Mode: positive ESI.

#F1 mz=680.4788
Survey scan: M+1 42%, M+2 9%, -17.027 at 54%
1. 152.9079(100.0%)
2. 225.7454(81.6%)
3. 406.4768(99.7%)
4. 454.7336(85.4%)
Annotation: Ion formula probably C42H67NO4P+. Another ion of the same compound would help confirm this. Some main peaks are unassigned, so the spectrum may be mixed. Retention 19.5 min. CE 50.

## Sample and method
Organism or sample type: Homo sapiens (uninfected)
Acquired on: Thermo Orbitrap Exploris 240
Material: red blood cells
Time: 8 h
Dose: 41 µM
Health: uninfected
Sample: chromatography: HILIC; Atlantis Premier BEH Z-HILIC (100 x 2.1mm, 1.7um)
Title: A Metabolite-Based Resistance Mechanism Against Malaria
